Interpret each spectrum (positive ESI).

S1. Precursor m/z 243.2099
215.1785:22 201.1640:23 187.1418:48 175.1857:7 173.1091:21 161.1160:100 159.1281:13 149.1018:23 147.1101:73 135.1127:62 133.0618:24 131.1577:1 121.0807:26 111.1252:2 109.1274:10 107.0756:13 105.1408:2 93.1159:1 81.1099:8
Ion formula C18H27+; adduct and structure open. A better scan would help confirm this. Some main peaks are unassigned, so the spectrum may be mixed. Retention time: 1698 s.

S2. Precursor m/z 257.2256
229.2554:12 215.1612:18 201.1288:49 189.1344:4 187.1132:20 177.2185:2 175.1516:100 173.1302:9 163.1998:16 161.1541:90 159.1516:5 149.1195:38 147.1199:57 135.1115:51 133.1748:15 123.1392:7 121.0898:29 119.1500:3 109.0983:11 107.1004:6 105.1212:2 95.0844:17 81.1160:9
Ion formula C19H29+; adduct and structure open. A better scan would help confirm this. Some main peaks are unassigned, so the spectrum may be mixed. Retention time: 1701 s.

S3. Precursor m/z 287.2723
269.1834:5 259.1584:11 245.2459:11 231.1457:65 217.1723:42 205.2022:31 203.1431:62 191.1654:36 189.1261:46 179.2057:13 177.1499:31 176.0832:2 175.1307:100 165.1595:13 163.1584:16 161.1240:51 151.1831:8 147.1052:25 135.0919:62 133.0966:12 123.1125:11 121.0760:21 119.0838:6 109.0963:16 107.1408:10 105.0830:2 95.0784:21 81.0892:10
Ion formula C21H35+; adduct and structure open. A better scan would help confirm this. Some main peaks are unassigned, so the spectrum may be mixed. Retention time: 1702 s.

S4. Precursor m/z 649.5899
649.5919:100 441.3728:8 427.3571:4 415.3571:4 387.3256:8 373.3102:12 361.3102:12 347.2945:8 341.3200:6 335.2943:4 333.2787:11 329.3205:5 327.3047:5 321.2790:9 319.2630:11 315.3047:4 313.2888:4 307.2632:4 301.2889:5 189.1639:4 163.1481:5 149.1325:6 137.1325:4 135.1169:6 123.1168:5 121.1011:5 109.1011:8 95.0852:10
Tentative composition C45H77O2+. Retention time: 1703 s.
Peak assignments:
- 95.0852 C7H11+
- 109.1011 C8H13+
- 121.1011 C9H13+
- 123.1168 C9H15+
- 135.1169 C10H15+
- 137.1325 C10H17+
- 149.1325 C11H17+
- 163.1481 C12H19+
- 189.1639 C14H21+
- 301.2889 C22H37+
- 307.2632 C20H35O2+
- 313.2888 C23H37+
- 315.3047 C23H39+
- 319.2630 C21H35O2+
- 321.2790 C21H37O2+
- 327.3047 C24H39+
- 329.3205 C24H41+
- 333.2787 C22H37O2+
- 335.2943 C22H39O2+
- 341.3200 C25H41+
- 347.2945 C23H39O2+
- 361.3102 C24H41O2+
- 373.3102 C25H41O2+
- 387.3256 C26H43O2+
- 415.3571 C28H47O2+
- 427.3571 C29H47O2+
- 441.3728 C30H49O2+
- 649.5919 C45H77O2+ precursor

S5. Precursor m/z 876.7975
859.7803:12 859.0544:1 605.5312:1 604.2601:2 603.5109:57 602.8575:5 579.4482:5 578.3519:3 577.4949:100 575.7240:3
Tentative composition C55H106NO6+. Some main peaks are unassigned, so the spectrum may be mixed. Retention time: 1704 s.

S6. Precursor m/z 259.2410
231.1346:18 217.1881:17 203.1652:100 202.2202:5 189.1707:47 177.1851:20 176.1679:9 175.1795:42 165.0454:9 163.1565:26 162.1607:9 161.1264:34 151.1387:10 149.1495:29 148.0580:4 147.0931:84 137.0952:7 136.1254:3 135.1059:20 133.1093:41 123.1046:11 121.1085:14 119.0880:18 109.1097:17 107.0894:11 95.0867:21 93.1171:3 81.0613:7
Ion formula C19H31+; adduct and structure open. A better scan would help confirm this. Some main peaks are unassigned, so the spectrum may be mixed. Retention time: 1705 s.

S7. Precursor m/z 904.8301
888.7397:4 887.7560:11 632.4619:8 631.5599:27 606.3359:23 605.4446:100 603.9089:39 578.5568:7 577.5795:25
Tentative composition C57H110NO6+. Some main peaks are unassigned, so the spectrum may be mixed. Retention time: 1708 s.

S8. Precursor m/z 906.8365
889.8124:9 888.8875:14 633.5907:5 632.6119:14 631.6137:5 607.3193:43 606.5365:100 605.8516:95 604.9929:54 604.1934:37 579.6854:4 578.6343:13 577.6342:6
Tentative composition C57H110NO6+. The selected precursor is its M+2 isotope peak. Retention time: 1711 s.

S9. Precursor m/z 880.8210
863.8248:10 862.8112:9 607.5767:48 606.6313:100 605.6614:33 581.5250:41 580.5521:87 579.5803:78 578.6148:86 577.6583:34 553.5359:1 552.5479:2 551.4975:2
Ion formula C55H108NO6+; adduct and structure open. The selected precursor is its M+2 isotope peak. Retention time: 1713 s.

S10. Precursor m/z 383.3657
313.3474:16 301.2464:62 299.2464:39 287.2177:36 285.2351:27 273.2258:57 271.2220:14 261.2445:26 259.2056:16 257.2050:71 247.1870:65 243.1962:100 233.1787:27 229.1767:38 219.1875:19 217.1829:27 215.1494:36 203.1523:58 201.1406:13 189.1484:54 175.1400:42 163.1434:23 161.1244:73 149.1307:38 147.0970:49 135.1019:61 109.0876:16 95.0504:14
Ion formula C28H47+; adduct and structure open. A better scan would help confirm this. Some main peaks are unassigned, so the spectrum may be mixed. Retention time: 1714 s.

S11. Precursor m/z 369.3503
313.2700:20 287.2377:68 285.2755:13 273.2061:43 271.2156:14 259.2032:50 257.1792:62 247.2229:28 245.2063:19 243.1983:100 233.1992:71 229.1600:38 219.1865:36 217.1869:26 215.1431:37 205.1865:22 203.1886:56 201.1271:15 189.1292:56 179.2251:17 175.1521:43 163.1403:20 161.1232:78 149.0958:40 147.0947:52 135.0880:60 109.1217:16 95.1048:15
Tentative composition C27H45+. A better scan would help confirm this. Some main peaks are unassigned, so the spectrum may be mixed. Retention time: 1715 s.

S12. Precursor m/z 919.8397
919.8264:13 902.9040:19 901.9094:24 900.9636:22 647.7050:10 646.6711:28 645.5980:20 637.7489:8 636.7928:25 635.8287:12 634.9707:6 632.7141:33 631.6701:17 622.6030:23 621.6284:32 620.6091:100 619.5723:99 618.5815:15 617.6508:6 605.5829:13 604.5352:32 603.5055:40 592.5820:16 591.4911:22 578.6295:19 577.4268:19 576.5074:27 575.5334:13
Tentative composition C57H111N2O6+. A better scan would help confirm this. Retention time: 1716 s.

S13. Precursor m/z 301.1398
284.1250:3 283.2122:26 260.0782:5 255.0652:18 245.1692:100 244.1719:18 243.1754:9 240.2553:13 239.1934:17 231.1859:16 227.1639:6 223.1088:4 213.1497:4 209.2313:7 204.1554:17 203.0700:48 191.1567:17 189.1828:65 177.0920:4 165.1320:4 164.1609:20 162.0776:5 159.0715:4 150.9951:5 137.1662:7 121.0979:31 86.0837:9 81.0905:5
Tentative composition C16H22NaO4+. A better scan would help confirm this. Retention time: 1716 s.

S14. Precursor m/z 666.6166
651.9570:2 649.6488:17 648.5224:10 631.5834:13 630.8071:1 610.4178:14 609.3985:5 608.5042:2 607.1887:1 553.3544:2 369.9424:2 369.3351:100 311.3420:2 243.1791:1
Tentative composition C45H80NO2+. Some main peaks are unassigned, so the spectrum may be mixed. Retention time: 1719 s.

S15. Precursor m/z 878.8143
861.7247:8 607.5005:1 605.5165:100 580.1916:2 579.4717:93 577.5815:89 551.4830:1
Ion formula C55H108NO6+; adduct and structure open. A better scan would help confirm this. Some main peaks are unassigned, so the spectrum may be mixed. Retention time: 1720 s.

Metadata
Organism: Homo sapiens
Sample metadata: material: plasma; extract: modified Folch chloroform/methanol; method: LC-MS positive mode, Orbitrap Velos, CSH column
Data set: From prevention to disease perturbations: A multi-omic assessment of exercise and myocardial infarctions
